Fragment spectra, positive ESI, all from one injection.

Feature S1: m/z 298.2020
298.1993 48 C16H28NO4+ (precursor)
296.1670 12
282.2070 24
280.1858 14 C16H26NO3+ loss of H2O
279.1584 11
275.2557 11
258.2479 12
257.2465 33
252.1942 20 C15H26NO2+ loss of CH2O2
241.1772 22 C14H25O3+ loss of C2H3NO
236.2030 14
224.1723 16
223.1677 100 C14H23O2+ loss of C2H5NO2
207.1722 29 C14H23O+ loss of C2H5NO3
206.1559 12
205.1565 48 C14H21O+ loss of C2H7NO3
187.1469 68 C14H19+ loss of C2H9NO4
177.1671 16
159.1150 15 C12H15+ loss of C4H13NO4
151.1083 11
149.1307 14 C11H17+ loss of C5H11NO4
149.0964 11 C10H13O+ loss of C6H15NO3
134.1037 12
133.1006 42 C10H13+ loss of C6H15NO4
125.0951 12 C8H13O+ loss of C8H15NO3
109.1006 12 C8H13+ loss of C8H15NO4
109.0618 12
95.0846 15 C7H11+
-> Best ion formula, uncertain: C16H28NO4+. (p = 0.83). It comes off at 3.3 min.

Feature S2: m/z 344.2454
327.1779 10
326.2263 12
325.2213 12
324.2141 21
308.2183 45 C18H30NO3+ loss of 2 H2O
289.1771 10
251.2014 12 C16H27O2+ loss of C2H7NO3
249.1842 14 C16H25O2+ loss of C2H9NO3
240.1583 100 C13H22NO3+ loss of C5H12O2
233.1886 57 C16H25O+ loss of C2H9NO4
232.1747 10
215.1774 34 C16H23+ loss of C2H11NO5
213.1668 17
173.1298 15 C13H17+ loss of C5H17NO5
166.1232 11 C10H16NO+ loss of C8H18O4
165.1274 37 C11H17O+ loss of C7H17NO4
163.1120 10 C11H15O+ loss of C7H19NO4
163.0757 30 C10H11O2+ loss of C8H23NO3
161.1309 12 C12H17+ loss of C6H17NO5
159.1135 17
149.1326 18 C11H17+ loss of C7H17NO5
148.1236 12
147.1156 25 C11H15+ loss of C7H19NO5
142.0508 14 C6H8NO3+
135.1158 10 C10H15+
121.1002 24 C9H13+
119.0869 14
105.0301 12
-> Best ion formula, uncertain: C18H34NO5+. A better scan would help confirm this. (p = 0.54). It comes off at 3.7 min.

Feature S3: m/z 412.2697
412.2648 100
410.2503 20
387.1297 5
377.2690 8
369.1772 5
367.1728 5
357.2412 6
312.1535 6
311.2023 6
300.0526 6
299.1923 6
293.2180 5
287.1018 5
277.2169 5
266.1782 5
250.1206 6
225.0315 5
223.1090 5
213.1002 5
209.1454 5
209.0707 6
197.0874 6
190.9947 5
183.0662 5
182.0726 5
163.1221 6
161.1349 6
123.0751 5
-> Best ion formula, uncertain: C20H39NNaO6+. This ion alone may not settle the call. It comes off at 3.8 min.

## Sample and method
Organism: Homo sapiens
Instrument: maXis
Preparation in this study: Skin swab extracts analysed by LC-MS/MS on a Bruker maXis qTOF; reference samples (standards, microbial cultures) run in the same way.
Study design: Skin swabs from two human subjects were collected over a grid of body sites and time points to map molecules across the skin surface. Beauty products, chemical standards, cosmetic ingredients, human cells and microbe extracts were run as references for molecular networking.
This injection: material: skin swab
Project: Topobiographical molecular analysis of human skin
